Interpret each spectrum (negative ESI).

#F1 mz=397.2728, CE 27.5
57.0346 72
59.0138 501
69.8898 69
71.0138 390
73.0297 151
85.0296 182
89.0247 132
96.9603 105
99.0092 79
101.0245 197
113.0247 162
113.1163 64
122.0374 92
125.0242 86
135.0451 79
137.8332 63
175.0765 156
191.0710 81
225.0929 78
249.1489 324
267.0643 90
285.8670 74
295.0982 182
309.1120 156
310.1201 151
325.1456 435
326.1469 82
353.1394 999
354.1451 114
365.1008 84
Small ions: 125.0242 C6H5O3-, 113.0247 C5H5O3-, 101.0245 C4H5O3-, 99.0092 C4H3O3-, 89.0247 C3H5O3-, 85.0296 C4H5O2-, 73.0297 C3H5O2-, 71.0138 C3H3O2-, 59.0138 C2H3O2-, 57.0346 C3H5O-. Often a marker: 113.0247 (hexuronic acid or hexose fragment); isomers are possible.

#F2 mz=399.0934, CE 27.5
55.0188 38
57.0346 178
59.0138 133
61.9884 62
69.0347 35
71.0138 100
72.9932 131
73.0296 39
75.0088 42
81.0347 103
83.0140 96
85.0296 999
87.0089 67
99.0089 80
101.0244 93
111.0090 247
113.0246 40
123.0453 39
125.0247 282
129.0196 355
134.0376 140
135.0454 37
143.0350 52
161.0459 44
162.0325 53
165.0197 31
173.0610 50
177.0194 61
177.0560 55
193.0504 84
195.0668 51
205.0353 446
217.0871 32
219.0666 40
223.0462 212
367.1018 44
[M-H]- of C17H20O11; a weak lead is COc1cc(C=CC(=O)OC(C(=O)O)C(O)C(OC)C(O)C(=O)O)ccc1O or something close to it.
Annotated peaks: 223.0462: C7H11O8-; 219.0666: C12H11O4-; 205.0353: C7H9O7-; 195.0668: C10H11O4-; 193.0504: C10H9O4-; 177.0560: C10H9O3-; 177.0194: C9H5O4-; 173.0610: C11H9O2-; 161.0459: C6H9O5-; 143.0350: C6H7O4-; 134.0376: C8H6O2-•; 129.0196: C5H5O4-; 125.0247: C6H5O3-; 113.0246: C5H5O3-; 111.0090: C5H3O3-; 101.0244: C4H5O3-; 99.0089: C4H3O3-; 87.0089: C3H3O3-; 85.0296: C4H5O2-; 83.0140: C4H3O2-; 81.0347: C5H5O-; 75.0088: C2H3O3-; 72.9932: C2HO3-; 71.0138: C3H3O2-; 59.0138: C2H3O2-; 57.0346: C3H5O-
Possible structures for C17H20O11 [M-H]- (probability): COc1cc(C=CC(=O)OC(C(=O)O)C(O)C(OC)C(O)C(=O)O)ccc1O: 0.23; none of these: 0.77

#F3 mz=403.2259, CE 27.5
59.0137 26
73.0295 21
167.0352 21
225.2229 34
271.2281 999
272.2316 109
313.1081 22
Candidate ion formulas, none certain: C20H36O6P- (score 0.79, explains 74%). The first would be C20H37O6P as [M-H]-.

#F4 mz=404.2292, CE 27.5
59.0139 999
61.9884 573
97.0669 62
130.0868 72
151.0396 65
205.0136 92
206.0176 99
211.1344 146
Tentative composition C19H34NO8-.
Annotated peaks: 211.1344: C12H19O3-; 151.0396: C8H7O3-; 130.0868: C6H12NO2-; 97.0669: C6H9O-; 59.0139: C2H3O2-

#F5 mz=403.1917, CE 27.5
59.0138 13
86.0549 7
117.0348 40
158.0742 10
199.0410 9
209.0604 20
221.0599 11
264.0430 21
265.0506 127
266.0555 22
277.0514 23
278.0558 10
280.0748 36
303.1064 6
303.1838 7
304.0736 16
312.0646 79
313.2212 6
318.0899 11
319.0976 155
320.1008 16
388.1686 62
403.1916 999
Likely formula C26H28O4 ([M-H]-, ion C26H27O4-).
Annotated peaks: 403.1916: precursor; 388.1686: C25H24O4-•; 319.0976: C20H15O4- loss of C6H12; 304.0736: C19H12O4-•; 280.0748: C17H12O4-•; 277.0514: C17H9O4-; 265.0506: C16H9O4-; 209.0604: C14H9O2-; 199.0410: C12H7O3-; 117.0348: C8H5O-; 59.0138: C2H3O2-
Possible structures for C26H28O4 [M-H]- (probability): COc1ccc(-c2oc3cccc(O)c3c(=O)c2CC=C(C)CCC=C(C)C)cc1: 0.11; none of these: 0.89

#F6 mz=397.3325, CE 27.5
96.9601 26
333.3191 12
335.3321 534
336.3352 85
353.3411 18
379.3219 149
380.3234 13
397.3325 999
Likely formula C24H46O4 ([M-H]-, ion C24H45O4-).
Annotated peaks: 397.3325: precursor; 379.3219: C24H43O3- loss of H2O; 335.3321: C23H43O- loss of CH2O3
Possible structures for C24H46O4 [M-H]- (probability): Tetracosanedioic acid, O=C(O)CCCCCCCCCCCCCCCCCCCCCCC(=O)O: 0.30; 10,13-dimethyldocosanedioic acid, CC(CCCCCCCCC(=O)O)CCC(C)CCCCCCCCC(=O)O: 0.09; none of these: 0.61

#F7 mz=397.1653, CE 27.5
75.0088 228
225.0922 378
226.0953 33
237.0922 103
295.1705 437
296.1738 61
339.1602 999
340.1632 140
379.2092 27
Candidate ion formulas, none certain: C23H25O6- (score 0.62, explains 71%); C15H29N2O8S- (score 0.33, explains 76%). The first would be C23H26O6 as [M-H]-. Under C23H25O6-: assigned ions: 339.1602 C21H23O4-, 295.1705 C20H23O2-, 237.0922 C16H13O2-, 225.0922 C15H13O2-, 75.0088 C2H3O3-.

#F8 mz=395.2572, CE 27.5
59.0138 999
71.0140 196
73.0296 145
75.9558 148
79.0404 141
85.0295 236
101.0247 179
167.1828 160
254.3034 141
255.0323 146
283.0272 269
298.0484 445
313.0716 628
Small ions: 101.0247 C4H5O3-, 85.0295 C4H5O2-, 79.0404 C2H7O3-, 73.0296 C3H5O2-, 71.0140 C3H3O2-, 59.0138 C2H3O2-.

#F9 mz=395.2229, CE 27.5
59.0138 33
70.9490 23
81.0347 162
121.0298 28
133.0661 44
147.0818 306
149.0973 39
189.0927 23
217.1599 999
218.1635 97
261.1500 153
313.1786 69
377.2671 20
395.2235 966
Tentative composition C25H31O4-.
Annotated peaks: 395.2235: precursor; 261.1500: C16H21O3-; 217.1599: C15H21O-; 147.0818: C10H11O-; 133.0661: C9H9O-; 81.0347: C5H5O-

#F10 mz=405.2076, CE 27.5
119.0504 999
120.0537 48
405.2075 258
[M-H]- of C26H30O4; a weak lead is COc1ccc(C(=O)C=Cc2ccc(O)cc2)c(O)c1CC=C(C)CCC=C(C)C or something close to it.
Annotated peaks: 405.2075: precursor; 119.0504: C8H7O-
Possible structures for C26H30O4 [M-H]- (probability): COc1ccc(C(=O)C=Cc2ccc(O)cc2)c(O)c1CC=C(C)CCC=C(C)C: 0.47; none of these: 0.53

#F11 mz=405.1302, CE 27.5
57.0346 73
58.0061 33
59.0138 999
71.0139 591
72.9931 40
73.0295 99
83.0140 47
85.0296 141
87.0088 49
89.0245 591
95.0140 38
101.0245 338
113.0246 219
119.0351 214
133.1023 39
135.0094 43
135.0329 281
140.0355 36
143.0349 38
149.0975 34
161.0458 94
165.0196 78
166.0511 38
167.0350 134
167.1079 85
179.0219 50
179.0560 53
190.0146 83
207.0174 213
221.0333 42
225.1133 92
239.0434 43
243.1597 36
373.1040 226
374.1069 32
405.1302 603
Tentative composition C19H21N2O8-.
Annotated peaks: 405.1302: precursor; 373.1040: C18H17N2O7- loss of CH4O; 225.1133: C12H17O4-; 207.0174: C9H5NO5-•; 179.0560: C6H11O6-; 167.1079: C10H15O2-; 167.0350: C8H7O4-; 165.0196: C8H5O4-; 161.0458: C6H9O5-; 135.0329: C7H5NO2-•; 119.0351: C4H7O4-; 113.0246: C5H5O3-; 101.0245: C4H5O3-; 89.0245: C3H5O3-; 87.0088: C3H3O3-; 85.0296: C4H5O2-; 83.0140: C4H3O2-; 73.0295: C3H5O2-; 72.9931: C2HO3-; 71.0139: C3H3O2-; 59.0138: C2H3O2-; 57.0346: C3H5O-

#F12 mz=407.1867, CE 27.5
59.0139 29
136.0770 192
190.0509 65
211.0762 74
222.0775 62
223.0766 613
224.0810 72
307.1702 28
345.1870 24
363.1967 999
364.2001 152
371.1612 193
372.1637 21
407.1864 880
Tentative composition C25H27O5-.
Annotated peaks: 407.1864: precursor; 363.1967: C24H27O3- loss of CO2; 223.0766: C15H11O2-; 211.0762: C14H11O2-

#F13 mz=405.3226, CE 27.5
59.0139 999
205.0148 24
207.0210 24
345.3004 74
Tentative composition C22H45O6-.
Annotated peaks: 59.0139: C2H3O2-

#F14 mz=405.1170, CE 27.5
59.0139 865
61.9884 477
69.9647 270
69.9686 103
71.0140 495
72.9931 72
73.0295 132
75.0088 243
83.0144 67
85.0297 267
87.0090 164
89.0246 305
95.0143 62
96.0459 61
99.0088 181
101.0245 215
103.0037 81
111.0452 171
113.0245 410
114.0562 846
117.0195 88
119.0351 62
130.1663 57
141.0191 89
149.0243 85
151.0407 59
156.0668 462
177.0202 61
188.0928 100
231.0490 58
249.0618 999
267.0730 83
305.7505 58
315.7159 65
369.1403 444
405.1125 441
Mass differences fit HCl to 369.1403. Small ions: 156.0668 C7H10NO3-, 149.0243 C8H5O3-, 119.0351 C4H7O4-, 117.0195 C4H5O4-, 114.0562 C5H8NO2-, 113.0245 C5H5O3-, 111.0452 C6H7O2-, 103.0037 C3H3O4-, 101.0245 C4H5O3-, 99.0088 C4H3O3-, 96.0459 C5H6NO-, 95.0143 C5H3O2-, 89.0246 C3H5O3-, 87.0090 C3H3O3-, 85.0297 C4H5O2-, 83.0144 C4H3O2-, 75.0088 C2H3O3-, 73.0295 C3H5O2-, 72.9931 C2HO3-, 71.0140 C3H3O2-, 59.0139 C2H3O2-. Often a marker: 113.0245 (hexuronic acid or hexose fragment), 89.0246 (lactate); isomers are possible.

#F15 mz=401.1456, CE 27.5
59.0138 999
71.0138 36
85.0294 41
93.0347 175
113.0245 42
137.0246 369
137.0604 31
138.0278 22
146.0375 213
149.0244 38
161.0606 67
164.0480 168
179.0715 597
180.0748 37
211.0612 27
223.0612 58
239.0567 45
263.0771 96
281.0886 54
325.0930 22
[M+CH3COO]- of C16H22O8; a weak lead is coniferin, COc1cc(C=CCO)ccc1OC1OC(CO)C(O)C(O)C1O or something close to it.
Annotated peaks: 281.0886: C10H17O9-; 263.0771: C10H15O8-; 239.0567: C11H11O6-; 223.0612: C11H11O5-; 179.0715: C10H11O3-; 164.0480: C9H8O3-•; 161.0606: C10H9O2-; 146.0375: C9H6O2-•; 137.0246: C7H5O3-; 113.0245: C5H5O3-; 93.0347: C6H5O-; 85.0294: C4H5O2-; 59.0138: C2H3O2-
Possible structures for C16H22O8 [M+CH3COO]- (probability): coniferin, COc1cc(C=CCO)ccc1OC1OC(CO)C(O)C(O)C1O: 0.62; COc1ccc(C=CCO)cc1OC1OC(CO)C(O)C(O)C1O: 0.03; none of these: 0.35

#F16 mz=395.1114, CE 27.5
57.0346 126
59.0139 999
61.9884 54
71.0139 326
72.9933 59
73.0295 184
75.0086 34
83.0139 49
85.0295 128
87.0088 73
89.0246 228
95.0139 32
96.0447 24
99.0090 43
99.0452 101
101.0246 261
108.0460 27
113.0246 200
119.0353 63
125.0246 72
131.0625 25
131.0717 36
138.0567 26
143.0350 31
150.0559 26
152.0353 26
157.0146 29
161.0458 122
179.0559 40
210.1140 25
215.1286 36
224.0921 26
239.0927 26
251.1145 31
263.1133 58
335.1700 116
Candidate ion formulas, none certain: C15H24O10P- (score 0.67, explains 92%). Under C15H24O10P-: assigned ions: 263.1133 C11H19O7-, 179.0559 C6H11O6-, 161.0458 C6H9O5-, 125.0246 C6H5O3-, 119.0353 C4H7O4-, 113.0246 C5H5O3-, 101.0246 C4H5O3-, 99.0452 C5H7O2-, 99.0090 C4H3O3-, 89.0246 C3H5O3-, 87.0088 C3H3O3-, 85.0295 C4H5O2-, 83.0139 C4H3O2-, 73.0295 C3H5O2-, 72.9933 C2HO3-, 71.0139 C3H3O2-, 59.0139 C2H3O2-, 57.0346 C3H5O-.

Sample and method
Organism listed for the study: Amorpha fruticosa
Mass spectrometer: Q Exactive
Project: Reference metabolome of Amorpha fruticosa, several tissues, redundant spectra removed
